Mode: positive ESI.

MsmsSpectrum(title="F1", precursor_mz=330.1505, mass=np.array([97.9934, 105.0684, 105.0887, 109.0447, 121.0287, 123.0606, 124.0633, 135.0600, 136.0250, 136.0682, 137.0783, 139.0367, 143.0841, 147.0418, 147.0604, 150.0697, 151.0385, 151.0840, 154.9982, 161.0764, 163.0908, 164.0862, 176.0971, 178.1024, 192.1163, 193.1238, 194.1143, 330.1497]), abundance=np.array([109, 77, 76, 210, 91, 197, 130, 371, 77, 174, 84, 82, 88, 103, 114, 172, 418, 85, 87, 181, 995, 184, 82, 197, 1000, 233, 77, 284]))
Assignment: Paroxetine, Fc1ccc(C2CCNCC2COc2ccc3c(c2)OCO3)cc1; C19H20FNO3, [M+H]+. No standard was run. Likely class: Piperidines. Confidence 0.94. RT 4.5 min.
Peak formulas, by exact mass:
  109.0447 C7H6F+ fluorobenzyl
  123.0606 C8H8F+
  135.0600 C9H8F+
  136.0682 C9H9F+•
  147.0604 C10H8F+
  151.0385 C8H7O3+
  161.0764 C11H10F+
  163.0908 C11H12F+
  164.0862 C10H11FN+
  178.1024 C11H13FN+
  330.1497 C19H21FNO3+ precursor
Chance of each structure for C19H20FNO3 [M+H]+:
  Paroxetine, Fc1ccc(C2CCNCC2COc2ccc3c(c2)OCO3)cc1 94%
  not listed 6%

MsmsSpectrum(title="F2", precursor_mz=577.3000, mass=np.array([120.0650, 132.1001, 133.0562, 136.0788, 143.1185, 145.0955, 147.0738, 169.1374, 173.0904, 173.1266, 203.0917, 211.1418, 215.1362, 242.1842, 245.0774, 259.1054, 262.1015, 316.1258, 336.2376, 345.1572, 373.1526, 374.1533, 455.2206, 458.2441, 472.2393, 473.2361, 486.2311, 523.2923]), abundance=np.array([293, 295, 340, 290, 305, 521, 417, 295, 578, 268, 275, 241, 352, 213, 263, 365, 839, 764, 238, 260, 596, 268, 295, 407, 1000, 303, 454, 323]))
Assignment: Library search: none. No formula scored well. By mass alone: 143.1185 C7H15N2O+, 120.0650 C4H10NO3+. RT 4.2 min.

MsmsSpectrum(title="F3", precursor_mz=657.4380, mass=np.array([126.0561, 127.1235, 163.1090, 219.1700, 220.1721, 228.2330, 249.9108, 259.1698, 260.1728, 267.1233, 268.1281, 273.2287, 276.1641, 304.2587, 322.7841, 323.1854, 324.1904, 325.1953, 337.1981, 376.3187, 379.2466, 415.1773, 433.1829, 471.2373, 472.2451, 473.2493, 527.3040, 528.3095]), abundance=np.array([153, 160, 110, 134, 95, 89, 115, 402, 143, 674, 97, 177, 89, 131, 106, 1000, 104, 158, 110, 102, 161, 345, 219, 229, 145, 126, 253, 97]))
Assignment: [M+H]+ of C39H60O8; best candidate, uncertain: CC(C)(C)c1cc(CCC(=O)OCC(CO)(CO)COC(=O)CCc2cc(C(C)(C)C)c(O)c(C(C)(C)C)c2)cc(C(C)(C)C)c1O. Likely class: Benzene and substituted derivatives. A better scan would help confirm this. Confidence 0.56. RT 7.8 min.
Peak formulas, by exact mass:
  259.1698 C17H23O2+
  267.1233 C14H19O5+
  323.1854 C18H27O5+
  325.1953 C25H25+
  379.2466 C22H35O5+
  415.1773 C23H27O7+
  433.1829 C23H29O8+
  471.2373 C27H35O7+
  472.2451 C27H36O7+•
Chance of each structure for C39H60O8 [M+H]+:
  CC(C)(C)c1cc(CCC(=O)OCC(CO)(CO)COC(=O)CCc2cc(C(C)(C)C)c(O)c(C(C)(C)C)c2)cc(C(C)(C)C)c1O 56%
  CC(C)(C)c1cc(CCC(=O)OCC(C)(COC(=O)CCc2cc(C(C)(C)C)c(O)c(C(C)(C)C)c2)C(O)O)cc(C(C)(C)C)c1O 5%
  not listed 39%

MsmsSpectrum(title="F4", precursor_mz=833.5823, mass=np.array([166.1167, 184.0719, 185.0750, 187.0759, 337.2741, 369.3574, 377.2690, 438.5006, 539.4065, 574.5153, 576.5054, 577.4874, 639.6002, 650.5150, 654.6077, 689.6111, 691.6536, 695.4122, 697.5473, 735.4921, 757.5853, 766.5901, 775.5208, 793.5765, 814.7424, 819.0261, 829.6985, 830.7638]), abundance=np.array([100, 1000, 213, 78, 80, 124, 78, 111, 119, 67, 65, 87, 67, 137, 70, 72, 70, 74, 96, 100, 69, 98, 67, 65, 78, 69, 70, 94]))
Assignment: Ion formula probably C47H82N2O8P+. RT 10.5 min.
Peak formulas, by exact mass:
  184.0719 C5H15NO4P+
  187.0759 C12H11O2+
  438.5006 C30H64N+
  735.4921 C42H72O8P+ (loss of C5H10N2)
  793.5765 C46H82O8P+ (loss of CN2)

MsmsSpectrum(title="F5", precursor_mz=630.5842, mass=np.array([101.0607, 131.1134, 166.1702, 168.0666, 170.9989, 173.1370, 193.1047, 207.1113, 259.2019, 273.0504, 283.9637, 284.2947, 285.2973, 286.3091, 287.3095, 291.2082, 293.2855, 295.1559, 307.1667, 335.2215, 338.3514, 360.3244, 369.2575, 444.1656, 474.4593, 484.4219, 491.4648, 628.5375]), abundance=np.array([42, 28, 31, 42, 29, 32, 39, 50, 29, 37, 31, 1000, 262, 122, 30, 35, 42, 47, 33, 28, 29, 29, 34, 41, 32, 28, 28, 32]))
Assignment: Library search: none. Tentative formulas, best first: C41H76NO3+ 0.33. RT 9.1 min.

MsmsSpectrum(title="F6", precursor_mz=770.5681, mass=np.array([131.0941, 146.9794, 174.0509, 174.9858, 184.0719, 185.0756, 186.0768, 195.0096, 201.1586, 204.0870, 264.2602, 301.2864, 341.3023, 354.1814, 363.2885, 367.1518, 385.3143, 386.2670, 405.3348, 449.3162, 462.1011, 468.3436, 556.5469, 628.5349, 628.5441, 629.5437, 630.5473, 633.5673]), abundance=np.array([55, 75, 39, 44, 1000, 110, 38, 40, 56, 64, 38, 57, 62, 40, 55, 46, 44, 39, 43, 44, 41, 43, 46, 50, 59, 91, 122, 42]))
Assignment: Ion formula probably C43H81NO8P+. Likely class: Glycerophospholipids. Confidence 0.87. RT 7.9 min.
Peak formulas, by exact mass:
  184.0719 C5H15NO4P+
  204.0870 C8H14NO5+
  363.2885 C23H39O3+
  405.3348 C26H45O3+
  449.3162 C27H46O3P+
  468.3436 C23H51NO6P+
  556.5469 C38H70NO+
  628.5441 C37H75NO4P+
  630.5473 C40H72NO4+

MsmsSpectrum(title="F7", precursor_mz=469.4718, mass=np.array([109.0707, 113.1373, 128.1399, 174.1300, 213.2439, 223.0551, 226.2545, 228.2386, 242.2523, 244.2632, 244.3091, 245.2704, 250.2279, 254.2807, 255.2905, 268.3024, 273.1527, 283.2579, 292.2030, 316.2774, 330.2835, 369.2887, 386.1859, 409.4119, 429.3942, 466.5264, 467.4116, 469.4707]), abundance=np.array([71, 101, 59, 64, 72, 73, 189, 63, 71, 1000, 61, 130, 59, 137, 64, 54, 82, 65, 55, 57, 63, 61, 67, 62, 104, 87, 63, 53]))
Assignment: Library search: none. Tentative formulas, best first: C29H61N2O2+ 0.08. RT 10.1 min.

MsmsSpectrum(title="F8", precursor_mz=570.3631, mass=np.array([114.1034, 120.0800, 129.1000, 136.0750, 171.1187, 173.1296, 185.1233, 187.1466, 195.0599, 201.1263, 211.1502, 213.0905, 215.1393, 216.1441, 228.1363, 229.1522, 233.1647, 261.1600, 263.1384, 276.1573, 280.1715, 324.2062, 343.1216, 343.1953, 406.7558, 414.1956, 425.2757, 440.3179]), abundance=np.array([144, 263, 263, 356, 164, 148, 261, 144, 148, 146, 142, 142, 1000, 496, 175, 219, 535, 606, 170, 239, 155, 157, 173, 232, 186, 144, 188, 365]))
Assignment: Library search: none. No formula scored well. By mass alone: 120.0800 C8H10N+. RT 4.1 min.

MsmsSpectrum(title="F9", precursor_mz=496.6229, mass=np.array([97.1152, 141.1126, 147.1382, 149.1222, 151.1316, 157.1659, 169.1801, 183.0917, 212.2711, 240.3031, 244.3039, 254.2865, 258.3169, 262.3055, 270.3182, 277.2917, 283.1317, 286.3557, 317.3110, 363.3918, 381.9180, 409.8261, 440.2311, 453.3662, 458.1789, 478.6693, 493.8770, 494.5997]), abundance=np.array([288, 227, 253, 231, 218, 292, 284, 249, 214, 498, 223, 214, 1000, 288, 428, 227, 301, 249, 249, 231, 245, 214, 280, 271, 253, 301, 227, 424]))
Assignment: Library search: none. No formula scored well. By mass alone: 147.1382 C8H19O2+, 141.1126 C6H13N4+. RT 10.3 min.

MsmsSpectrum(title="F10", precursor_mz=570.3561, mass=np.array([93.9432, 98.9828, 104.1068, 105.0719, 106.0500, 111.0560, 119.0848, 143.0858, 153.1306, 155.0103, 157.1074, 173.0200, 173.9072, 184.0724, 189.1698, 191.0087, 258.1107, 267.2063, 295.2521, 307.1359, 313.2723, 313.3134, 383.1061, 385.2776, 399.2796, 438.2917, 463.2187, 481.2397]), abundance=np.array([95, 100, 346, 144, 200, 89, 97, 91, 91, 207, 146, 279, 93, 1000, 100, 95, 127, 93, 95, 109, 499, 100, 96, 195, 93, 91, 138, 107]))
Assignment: Tentatively the lipid LPE 25:5 (C30H52NO7P, [M+H]+). Confidence 0.80. RT 5.9 min.
Peak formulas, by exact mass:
  104.1068 C5H14NO+
  106.0500 C3H8NO3+
  119.0848 C9H11+
  143.0858 C11H11+
  155.0103 C3H8O5P+
  173.0200 C3H10O6P+
  184.0724 C5H15NO4P+
  267.2063 C13H32O3P+
  313.2723 C19H37O3+
  385.2776 C28H35N+•

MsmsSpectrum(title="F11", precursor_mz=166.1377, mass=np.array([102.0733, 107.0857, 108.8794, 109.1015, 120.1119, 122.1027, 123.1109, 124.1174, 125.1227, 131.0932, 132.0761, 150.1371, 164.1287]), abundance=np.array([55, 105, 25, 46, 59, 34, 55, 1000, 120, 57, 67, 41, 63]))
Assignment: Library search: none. No formula scored well. RT 11.8 min.

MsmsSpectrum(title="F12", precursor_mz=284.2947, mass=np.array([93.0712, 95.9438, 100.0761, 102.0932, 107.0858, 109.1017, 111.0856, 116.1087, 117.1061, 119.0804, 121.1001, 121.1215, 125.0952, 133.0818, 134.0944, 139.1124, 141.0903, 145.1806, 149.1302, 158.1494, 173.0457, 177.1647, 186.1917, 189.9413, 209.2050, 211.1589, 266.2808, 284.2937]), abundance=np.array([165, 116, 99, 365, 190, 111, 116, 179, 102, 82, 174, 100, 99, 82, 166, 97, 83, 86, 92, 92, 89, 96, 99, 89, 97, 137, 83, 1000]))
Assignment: Ion formula probably C18H38NO+. RT 8.1 min.

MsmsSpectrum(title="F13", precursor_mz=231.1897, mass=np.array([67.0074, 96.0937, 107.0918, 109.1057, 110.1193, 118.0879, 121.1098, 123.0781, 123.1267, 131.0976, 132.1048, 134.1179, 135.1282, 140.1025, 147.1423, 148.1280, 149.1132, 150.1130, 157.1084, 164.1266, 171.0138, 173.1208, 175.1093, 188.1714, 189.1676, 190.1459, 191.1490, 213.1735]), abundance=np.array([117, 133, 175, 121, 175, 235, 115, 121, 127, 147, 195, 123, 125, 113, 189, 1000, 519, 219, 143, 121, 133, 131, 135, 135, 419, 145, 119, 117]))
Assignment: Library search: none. No formula scored well. RT 13.1 min.

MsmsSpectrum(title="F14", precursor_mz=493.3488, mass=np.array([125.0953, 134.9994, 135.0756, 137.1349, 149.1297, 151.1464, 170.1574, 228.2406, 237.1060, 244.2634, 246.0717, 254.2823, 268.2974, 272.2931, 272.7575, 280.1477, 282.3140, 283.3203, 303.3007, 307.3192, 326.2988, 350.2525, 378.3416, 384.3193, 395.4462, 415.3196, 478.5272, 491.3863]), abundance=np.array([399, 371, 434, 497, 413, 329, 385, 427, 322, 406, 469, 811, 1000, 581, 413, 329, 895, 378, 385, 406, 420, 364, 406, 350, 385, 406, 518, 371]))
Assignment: Ion formula probably C27H50NaO6+. Another ion of the same compound would help confirm this. Some main peaks are unassigned, so the spectrum may be mixed. RT 9.6 min.

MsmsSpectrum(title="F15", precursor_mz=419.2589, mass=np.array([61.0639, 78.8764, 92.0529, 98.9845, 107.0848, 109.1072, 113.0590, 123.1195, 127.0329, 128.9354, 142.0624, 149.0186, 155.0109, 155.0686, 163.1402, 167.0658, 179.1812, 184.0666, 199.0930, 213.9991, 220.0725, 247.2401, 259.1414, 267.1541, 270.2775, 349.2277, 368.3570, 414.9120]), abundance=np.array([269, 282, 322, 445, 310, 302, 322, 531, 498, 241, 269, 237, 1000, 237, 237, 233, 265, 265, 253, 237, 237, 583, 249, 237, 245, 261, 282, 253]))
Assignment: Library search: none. No formula scored well. By mass alone: 107.0848 C8H11+, 61.0639 C3H9O+. RT 6.7 min.

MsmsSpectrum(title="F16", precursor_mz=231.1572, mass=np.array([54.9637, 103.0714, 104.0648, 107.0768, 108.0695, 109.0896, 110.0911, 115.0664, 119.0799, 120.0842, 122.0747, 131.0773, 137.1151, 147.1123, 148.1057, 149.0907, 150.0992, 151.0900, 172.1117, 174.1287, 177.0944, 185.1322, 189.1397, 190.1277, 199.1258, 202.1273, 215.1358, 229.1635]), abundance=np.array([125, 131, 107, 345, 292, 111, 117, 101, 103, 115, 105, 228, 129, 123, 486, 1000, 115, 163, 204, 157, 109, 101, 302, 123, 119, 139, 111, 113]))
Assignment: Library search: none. No formula scored well. RT 13.1 min.

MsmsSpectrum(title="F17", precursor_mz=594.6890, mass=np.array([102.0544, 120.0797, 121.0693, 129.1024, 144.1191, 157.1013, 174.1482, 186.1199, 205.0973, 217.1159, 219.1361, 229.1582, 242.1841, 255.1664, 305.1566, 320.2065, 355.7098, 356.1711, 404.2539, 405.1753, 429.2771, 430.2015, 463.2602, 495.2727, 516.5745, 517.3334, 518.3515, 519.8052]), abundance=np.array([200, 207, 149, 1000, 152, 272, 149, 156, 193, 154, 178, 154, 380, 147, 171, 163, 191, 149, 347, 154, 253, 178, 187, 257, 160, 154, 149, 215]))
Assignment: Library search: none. No formula scored well. By mass alone: 157.1013 C12H13+, 129.1024 C6H13N2O+, 102.0544 C4H8NO2+. RT 4.1 min.

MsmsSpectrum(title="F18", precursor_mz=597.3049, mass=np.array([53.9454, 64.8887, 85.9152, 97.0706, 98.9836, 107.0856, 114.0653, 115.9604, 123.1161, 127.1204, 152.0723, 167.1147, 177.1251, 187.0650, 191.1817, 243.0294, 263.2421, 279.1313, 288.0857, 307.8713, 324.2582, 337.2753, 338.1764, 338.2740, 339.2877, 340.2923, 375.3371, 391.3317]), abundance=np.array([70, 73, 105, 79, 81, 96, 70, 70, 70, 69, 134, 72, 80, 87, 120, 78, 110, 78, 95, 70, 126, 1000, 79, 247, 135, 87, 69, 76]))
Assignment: Tentatively the lipid LPI 18:2 (C27H49O12P, [M+H]+). Confidence 0.58. RT 5.8 min.
Peak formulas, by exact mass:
  98.9836 H4O4P+
  107.0856 C8H11+
  123.1161 C9H15+
  243.0294 C13H7O5+
  337.2753 C21H37O3+
  339.2877 C21H39O3+

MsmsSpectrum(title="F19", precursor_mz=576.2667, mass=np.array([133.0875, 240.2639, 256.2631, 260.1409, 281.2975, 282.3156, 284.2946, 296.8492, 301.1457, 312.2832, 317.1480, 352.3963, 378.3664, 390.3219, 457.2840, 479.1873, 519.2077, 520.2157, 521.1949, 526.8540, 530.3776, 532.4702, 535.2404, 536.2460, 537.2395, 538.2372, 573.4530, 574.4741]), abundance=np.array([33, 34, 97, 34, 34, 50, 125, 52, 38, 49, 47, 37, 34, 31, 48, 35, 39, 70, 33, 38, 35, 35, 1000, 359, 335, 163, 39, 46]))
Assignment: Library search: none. Tentative formulas, best first: C26H42NO13+ 0.22. RT 10.1 min.

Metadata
Organism listed for the study: Pseudomonas aeruginosa group
Instrument: maXis
Sample metadata: material: sputum (uncultured); health: cystic fibrosis
Title: WinCF pH Experiments
Keywords: cystic fibrosis
Repository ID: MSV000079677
